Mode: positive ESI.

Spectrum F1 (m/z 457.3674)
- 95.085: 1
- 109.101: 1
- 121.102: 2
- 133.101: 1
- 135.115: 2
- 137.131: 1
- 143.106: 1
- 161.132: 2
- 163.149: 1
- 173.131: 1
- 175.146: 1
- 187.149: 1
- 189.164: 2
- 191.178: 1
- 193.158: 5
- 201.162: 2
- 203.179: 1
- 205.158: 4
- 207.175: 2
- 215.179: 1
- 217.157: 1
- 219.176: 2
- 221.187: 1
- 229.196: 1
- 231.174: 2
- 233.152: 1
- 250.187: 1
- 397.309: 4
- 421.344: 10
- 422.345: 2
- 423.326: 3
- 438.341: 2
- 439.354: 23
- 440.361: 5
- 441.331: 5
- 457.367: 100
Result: C30H49O3+; most likely C30H48O3 as [M+H]+. No structure assigned. Confidence 0.88. RT = 627 s.
Peaks: 457.367 C30H49O3+ (precursor); 441.331 C29H45O3+ (loss of CH4); 439.354 C30H47O2+ (loss of H2O); 423.326 C29H43O2+ (loss of CH6O); 421.344 C30H45O+ (loss of 2 H2O); 397.309 C27H41O2+ (loss of C3H8O); 233.152 C15H21O2+; 231.174 C16H23O+; 229.196 C17H25+; 221.187 C15H25O+; 219.176 C15H23O+; 217.157 C15H21O+; 215.179 C16H23+; 207.175 C14H23O+; 205.158 C14H21O+; 201.162 C15H21+; 193.158 C13H21O+; 187.149 C14H19+; 175.146 C13H19+; 173.131 C13H17+; 143.106 C8H15O2+; 137.131 C10H17+; 133.101 C10H13+; 109.101 C8H13+; 95.085 C7H11+

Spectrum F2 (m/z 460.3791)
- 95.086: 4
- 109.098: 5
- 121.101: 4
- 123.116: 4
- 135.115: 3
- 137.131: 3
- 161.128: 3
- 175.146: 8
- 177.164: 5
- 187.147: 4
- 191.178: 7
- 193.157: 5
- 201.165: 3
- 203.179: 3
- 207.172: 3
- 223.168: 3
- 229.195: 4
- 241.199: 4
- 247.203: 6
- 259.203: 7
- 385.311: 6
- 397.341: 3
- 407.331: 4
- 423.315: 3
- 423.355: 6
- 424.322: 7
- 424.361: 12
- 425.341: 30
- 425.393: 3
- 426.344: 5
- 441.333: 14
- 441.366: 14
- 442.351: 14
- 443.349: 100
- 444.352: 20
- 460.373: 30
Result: C29H50NO3+; most likely C29H46O3 as [M+NH4]+. No structure assigned. Confidence 0.78. RT = 631 s.
Peaks: 460.373 C29H50NO3+ (precursor); 443.349 C29H47O3+ (loss of NH3); 425.341 C29H45O2+ (loss of H2O + NH3); 424.361 C29H46NO+ (loss of 2 H2O); 385.311 C26H41O2+ (loss of C3H9NO); 259.203 C18H27O+; 247.203 C17H27O+; 193.157 C13H21O+; 175.146 C13H19+; 95.086 C7H11+

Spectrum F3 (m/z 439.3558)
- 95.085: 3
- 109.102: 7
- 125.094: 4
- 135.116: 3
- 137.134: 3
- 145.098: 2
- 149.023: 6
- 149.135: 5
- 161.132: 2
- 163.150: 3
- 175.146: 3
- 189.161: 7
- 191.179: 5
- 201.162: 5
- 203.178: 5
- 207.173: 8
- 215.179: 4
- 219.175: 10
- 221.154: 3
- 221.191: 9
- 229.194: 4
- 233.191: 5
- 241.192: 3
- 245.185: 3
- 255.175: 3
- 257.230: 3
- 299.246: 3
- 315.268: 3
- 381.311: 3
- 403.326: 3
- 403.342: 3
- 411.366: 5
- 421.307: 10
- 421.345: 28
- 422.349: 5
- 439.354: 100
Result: C30H47O2+; most likely C30H46O2 as [M+H]+. No structure assigned. Confidence 0.82. RT = 634 s.
Peaks: 439.354 C30H47O2+ (precursor); 421.345 C30H45O+ (loss of H2O); 381.311 C27H41O+ (loss of C3H6O); 315.268 C22H35O+; 255.175 C18H23O+; 241.192 C18H25+; 233.191 C16H25O+; 229.194 C17H25+; 221.191 C15H25O+; 221.154 C14H21O2+; 219.175 C15H23O+; 215.179 C16H23+; 207.173 C14H23O+; 201.162 C15H21+; 175.146 C13H19+; 137.134 C10H17+; 125.094 C8H13O+; 109.102 C8H13+; 95.085 C7H11+

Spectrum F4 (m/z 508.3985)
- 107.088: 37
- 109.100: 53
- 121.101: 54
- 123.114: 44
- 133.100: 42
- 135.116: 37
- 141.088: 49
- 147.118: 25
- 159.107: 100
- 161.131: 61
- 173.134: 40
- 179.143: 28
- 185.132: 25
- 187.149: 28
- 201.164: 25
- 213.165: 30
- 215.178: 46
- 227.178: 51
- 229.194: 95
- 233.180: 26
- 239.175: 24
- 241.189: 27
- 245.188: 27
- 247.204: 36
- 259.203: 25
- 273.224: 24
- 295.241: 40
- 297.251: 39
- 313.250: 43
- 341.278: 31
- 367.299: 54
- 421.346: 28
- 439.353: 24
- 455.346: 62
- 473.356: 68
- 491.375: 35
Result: Best ion formula, uncertain: C30H54NO5+. Confidence 0.57. RT = 634 s.
Peaks: 491.375 C30H51O5+ (loss of NH3); 455.346 C30H47O3+ (loss of 2 H2O + NH3); 259.203 C18H27O+; 247.204 C17H27O+; 245.188 C17H25O+; 229.194 C17H25+; 227.178 C17H23+; 215.178 C16H23+; 213.165 C16H21+; 201.164 C15H21+; 187.149 C14H19+; 185.132 C14H17+; 179.143 C12H19O+; 173.134 C13H17+; 147.118 C11H15+; 133.100 C10H13+; 109.100 C8H13+

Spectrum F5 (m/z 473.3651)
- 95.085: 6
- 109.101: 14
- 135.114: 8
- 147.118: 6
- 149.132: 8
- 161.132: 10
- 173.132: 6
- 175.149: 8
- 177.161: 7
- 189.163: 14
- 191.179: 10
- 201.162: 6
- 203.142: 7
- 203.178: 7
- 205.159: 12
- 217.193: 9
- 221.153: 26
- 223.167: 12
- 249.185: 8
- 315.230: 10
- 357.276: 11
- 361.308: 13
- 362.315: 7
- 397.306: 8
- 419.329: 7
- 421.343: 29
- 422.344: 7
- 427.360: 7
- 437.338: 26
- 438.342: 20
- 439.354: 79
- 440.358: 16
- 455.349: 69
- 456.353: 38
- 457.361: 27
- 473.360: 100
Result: C30H49O4+; most likely C30H48O4 as [M+H]+. No structure assigned. This scan alone may not settle the call. Confidence 0.74. RT = 635 s.
Peaks: 473.360 C30H49O4+ (precursor); 455.349 C30H47O3+ (loss of H2O); 437.338 C30H45O2+ (loss of 2 H2O); 427.360 C29H47O2+ (loss of CH2O2); 419.329 C30H43O+ (loss of 3 H2O); 397.306 C27H41O2+ (loss of C3H8O2); 361.308 C24H41O2+; 357.276 C24H37O2+; 315.230 C21H31O2+; 249.185 C16H25O2+; 223.167 C14H23O2+; 221.153 C14H21O2+; 217.193 C16H25+; 205.159 C14H21O+; 203.142 C14H19O+; 201.162 C15H21+; 175.149 C13H19+; 173.132 C13H17+; 147.118 C11H15+; 109.101 C8H13+; 95.085 C7H11+
Candidates for C30H48O4 [M+H]+, with the chance of each: Wilfolic acid C, CC1C(=O)C(O)CC2C1(C)CCC1C2(C)CCC2(C)C3CC(C)(C(=O)O)CCC3(C)CCC12C, p=16%; none of these, p=84%

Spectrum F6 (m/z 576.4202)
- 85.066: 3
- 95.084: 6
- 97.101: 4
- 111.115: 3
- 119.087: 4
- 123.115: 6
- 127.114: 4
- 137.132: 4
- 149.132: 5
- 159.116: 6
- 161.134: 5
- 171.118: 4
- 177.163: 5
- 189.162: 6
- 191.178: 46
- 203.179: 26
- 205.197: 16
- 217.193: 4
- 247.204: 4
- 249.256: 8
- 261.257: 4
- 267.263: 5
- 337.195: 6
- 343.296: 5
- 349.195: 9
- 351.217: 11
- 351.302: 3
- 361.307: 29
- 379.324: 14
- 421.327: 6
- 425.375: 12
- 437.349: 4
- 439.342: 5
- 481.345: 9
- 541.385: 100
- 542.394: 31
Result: Candidate ion formulas, none certain: C29H58N3O8+ (score 0.12, explains 96%). Losses from the precursor: H2O + NH3 to 541.385. RT = 637 s

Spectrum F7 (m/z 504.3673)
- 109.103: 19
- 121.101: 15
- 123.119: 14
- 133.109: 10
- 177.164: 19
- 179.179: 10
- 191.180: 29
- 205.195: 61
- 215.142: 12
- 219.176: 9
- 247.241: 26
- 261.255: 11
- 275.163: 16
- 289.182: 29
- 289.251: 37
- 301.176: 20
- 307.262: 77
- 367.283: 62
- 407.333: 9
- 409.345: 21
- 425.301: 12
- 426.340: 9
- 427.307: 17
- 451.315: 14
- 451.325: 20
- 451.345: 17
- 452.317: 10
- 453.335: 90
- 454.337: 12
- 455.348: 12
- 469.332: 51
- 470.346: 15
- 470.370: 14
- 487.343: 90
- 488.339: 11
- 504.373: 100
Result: Best ion formula, uncertain: C30H50NO5+. Confidence 0.57. RT = 640 s.
Peaks: 504.373 C30H50NO5+ (precursor); 488.339 C29H46NO5+ (loss of CH4); 487.343 C30H47O5+ (loss of NH3); 469.332 C30H45O4+ (loss of H2O + NH3); 452.317 C29H42NO3+ (loss of CH8O2); 451.345 C27H47O5+ (loss of C3H3N); 451.315 C30H43O3+ (loss of 2 H2O + NH3); 426.340 C28H44NO2+ (loss of C2H6O3); 425.301 C28H41O3+ (loss of C2H9NO2); 409.345 C29H45O+ (loss of CH5NO4); 407.333 C29H43O+ (loss of CH7NO4); 367.283 C22H39O4+; 307.262 C20H35O2+; 301.176 C19H25O3+; 289.251 C20H33O+; 289.182 C18H25O3+; 275.163 C17H23O3+; 261.255 C19H33+; 247.241 C18H31+; 219.176 C15H23O+; 215.142 C15H19O+; 205.195 C15H25+; 179.179 C13H23+

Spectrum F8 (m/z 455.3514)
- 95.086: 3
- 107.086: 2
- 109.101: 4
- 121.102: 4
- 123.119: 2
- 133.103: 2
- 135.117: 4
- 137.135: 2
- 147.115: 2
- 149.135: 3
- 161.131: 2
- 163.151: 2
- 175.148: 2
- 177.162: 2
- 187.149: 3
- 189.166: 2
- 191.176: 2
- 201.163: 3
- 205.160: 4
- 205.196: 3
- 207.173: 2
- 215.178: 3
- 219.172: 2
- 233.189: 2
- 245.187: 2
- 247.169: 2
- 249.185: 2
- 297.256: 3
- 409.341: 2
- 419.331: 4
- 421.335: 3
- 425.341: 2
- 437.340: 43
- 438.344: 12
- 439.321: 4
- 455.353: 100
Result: C30H47O3+; most likely C30H46O3 as [M+H]+. No structure assigned. Confidence 0.79. RT = 642 s.
Peaks: 455.353 C30H47O3+ (precursor); 439.321 C29H43O3+ (loss of CH4); 437.340 C30H45O2+ (loss of H2O); 425.341 C29H45O2+ (loss of CH2O); 419.331 C30H43O+ (loss of 2 H2O); 409.341 C29H45O+ (loss of CH2O2); 297.256 C22H33+; 249.185 C16H25O2+; 247.169 C16H23O2+; 245.187 C17H25O+; 233.189 C16H25O+; 219.172 C15H23O+; 215.178 C16H23+; 207.173 C14H23O+; 205.196 C15H25+; 205.160 C14H21O+; 201.163 C15H21+; 187.149 C14H19+; 175.148 C13H19+; 147.115 C11H15+; 133.103 C10H13+; 109.101 C8H13+; 107.086 C8H11+; 95.086 C7H11+

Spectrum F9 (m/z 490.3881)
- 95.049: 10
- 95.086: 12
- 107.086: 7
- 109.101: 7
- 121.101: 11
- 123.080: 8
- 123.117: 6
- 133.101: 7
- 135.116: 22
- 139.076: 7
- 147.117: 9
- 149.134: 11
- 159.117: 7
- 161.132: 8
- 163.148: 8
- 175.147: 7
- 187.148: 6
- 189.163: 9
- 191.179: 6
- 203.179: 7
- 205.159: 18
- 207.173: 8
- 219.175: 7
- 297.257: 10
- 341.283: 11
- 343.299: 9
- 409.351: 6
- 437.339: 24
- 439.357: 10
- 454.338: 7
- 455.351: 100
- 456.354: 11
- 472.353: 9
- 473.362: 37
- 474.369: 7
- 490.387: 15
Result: Best ion formula, uncertain: C30H52NO4+. Confidence 0.87. RT = 642 s.
Peaks: 490.387 C30H52NO4+ (precursor); 473.362 C30H49O4+ (loss of NH3); 455.351 C30H47O3+ (loss of H2O + NH3); 437.339 C30H45O2+ (loss of 2 H2O + NH3); 343.299 C24H39O+; 341.283 C24H37O+; 297.257 C22H33+; 219.175 C15H23O+; 207.173 C14H23O+; 205.159 C14H21O+; 187.148 C14H19+; 175.147 C13H19+; 159.117 C12H15+; 147.117 C11H15+; 139.076 C8H11O2+; 133.101 C10H13+; 123.080 C8H11O+; 109.101 C8H13+; 107.086 C8H11+; 95.086 C7H11+; 95.049 C6H7O+

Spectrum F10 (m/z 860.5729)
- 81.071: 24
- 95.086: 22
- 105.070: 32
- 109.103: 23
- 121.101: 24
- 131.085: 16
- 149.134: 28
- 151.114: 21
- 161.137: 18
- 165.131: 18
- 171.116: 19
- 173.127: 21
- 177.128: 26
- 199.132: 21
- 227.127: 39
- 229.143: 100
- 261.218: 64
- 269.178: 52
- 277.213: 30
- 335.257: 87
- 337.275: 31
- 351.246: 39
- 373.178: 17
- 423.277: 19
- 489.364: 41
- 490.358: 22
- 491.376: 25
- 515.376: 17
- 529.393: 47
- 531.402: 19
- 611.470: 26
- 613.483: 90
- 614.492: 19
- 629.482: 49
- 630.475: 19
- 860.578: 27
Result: Low-mass fragments fit 95.086 C7H11+, 81.071 C6H9+. RT = 643 s

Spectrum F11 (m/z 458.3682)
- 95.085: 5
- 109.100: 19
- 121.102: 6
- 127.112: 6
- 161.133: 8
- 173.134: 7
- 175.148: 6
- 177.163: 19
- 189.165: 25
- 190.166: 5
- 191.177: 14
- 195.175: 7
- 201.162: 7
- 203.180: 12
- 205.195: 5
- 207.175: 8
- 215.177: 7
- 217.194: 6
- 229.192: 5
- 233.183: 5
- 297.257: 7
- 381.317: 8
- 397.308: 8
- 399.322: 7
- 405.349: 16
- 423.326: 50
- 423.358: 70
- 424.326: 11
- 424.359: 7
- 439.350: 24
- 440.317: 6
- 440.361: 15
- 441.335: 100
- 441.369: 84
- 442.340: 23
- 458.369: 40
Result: Losses from the precursor: H2O to 440.361. RT = 648 s

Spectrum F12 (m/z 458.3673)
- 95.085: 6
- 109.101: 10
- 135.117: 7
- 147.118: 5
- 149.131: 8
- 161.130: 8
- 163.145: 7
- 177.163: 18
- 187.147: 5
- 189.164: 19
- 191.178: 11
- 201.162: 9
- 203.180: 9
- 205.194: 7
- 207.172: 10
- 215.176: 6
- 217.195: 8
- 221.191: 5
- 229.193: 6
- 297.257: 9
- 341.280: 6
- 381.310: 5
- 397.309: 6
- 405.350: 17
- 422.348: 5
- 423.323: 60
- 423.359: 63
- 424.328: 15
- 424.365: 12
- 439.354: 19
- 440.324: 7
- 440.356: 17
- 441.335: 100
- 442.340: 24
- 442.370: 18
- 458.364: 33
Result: Losses from the precursor: H2O to 440.356. RT = 649 s

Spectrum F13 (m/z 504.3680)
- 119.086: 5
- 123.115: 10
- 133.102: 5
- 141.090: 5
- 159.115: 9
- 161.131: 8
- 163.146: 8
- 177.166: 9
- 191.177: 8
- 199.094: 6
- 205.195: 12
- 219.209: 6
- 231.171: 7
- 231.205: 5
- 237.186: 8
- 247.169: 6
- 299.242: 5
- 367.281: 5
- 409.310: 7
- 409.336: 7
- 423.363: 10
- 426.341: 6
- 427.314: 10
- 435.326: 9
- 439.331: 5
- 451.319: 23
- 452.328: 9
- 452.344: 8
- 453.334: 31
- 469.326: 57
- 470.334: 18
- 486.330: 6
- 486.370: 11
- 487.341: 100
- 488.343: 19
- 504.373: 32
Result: Best ion formula, uncertain: C30H50NO5+. Confidence 0.85. RT = 658 s.
Peaks: 504.373 C30H50NO5+ (precursor); 487.341 C30H47O5+ (loss of NH3); 469.326 C30H45O4+ (loss of H2O + NH3); 451.319 C30H43O3+ (loss of 2 H2O + NH3); 409.310 C28H41O2+ (loss of C2H9NO3); 367.281 C22H39O4+; 247.169 C16H23O2+; 237.186 C15H25O2+; 219.209 C16H27+; 205.195 C15H25+; 199.094 C10H15O4+; 159.115 C12H15+; 141.090 C8H13O2+; 133.102 C10H13+; 119.086 C9H11+

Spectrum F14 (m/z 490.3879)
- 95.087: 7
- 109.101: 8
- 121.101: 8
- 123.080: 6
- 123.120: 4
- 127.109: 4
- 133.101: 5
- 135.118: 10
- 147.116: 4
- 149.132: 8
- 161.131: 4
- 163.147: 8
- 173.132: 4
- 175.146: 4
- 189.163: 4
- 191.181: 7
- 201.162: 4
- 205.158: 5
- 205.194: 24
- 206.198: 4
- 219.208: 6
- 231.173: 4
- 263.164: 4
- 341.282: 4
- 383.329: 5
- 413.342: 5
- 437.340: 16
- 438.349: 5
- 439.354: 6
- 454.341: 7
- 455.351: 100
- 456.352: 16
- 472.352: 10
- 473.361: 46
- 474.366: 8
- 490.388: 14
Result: Best ion formula, uncertain: C30H52NO4+. Confidence 0.89. RT = 658 s.
Peaks: 490.388 C30H52NO4+ (precursor); 473.361 C30H49O4+ (loss of NH3); 455.351 C30H47O3+ (loss of H2O + NH3); 437.340 C30H45O2+ (loss of 2 H2O + NH3); 413.342 C28H45O2+ (loss of C2H7NO2); 383.329 C27H43O+; 341.282 C24H37O+; 231.173 C16H23O+; 219.208 C16H27+; 205.194 C15H25+; 205.158 C14H21O+; 173.132 C13H17+; 147.116 C11H15+; 133.101 C10H13+; 123.080 C8H11O+; 109.101 C8H13+; 95.087 C7H11+

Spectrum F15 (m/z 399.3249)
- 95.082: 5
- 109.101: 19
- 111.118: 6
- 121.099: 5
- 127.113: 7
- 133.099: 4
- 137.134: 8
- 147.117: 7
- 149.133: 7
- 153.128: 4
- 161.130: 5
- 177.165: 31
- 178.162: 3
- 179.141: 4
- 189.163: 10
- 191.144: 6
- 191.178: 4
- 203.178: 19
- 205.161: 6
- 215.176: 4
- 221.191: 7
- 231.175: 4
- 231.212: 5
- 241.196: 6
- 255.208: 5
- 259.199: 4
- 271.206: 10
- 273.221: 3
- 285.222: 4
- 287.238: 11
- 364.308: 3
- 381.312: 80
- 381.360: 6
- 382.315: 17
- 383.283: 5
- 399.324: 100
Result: C27H43O2+; most likely C27H42O2 as [M+H]+. No structure assigned. Confidence 0.84. RT = 659 s.
Peaks: 399.324 C27H43O2+ (precursor); 381.312 C27H41O+ (loss of H2O); 287.238 C20H31O+; 285.222 C20H29O+; 273.221 C19H29O+; 271.206 C19H27O+; 255.208 C19H27+; 241.196 C18H25+; 231.212 C17H27+; 231.175 C16H23O+; 221.191 C15H25O+; 191.144 C13H19O+; 179.141 C12H19O+; 153.128 C10H17O+; 147.117 C11H15+; 137.134 C10H17+; 133.099 C10H13+; 127.113 C8H15O+; 111.118 C8H15+; 109.101 C8H13+

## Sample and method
Organism or sample type: Euphorbia fiherenensis
Acquired on: Maxis II q-TOF
Preparation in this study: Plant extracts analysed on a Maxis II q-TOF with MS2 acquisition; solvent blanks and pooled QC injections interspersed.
Dataset: Various plant parts
Tags: Euphorbia, LC-MS
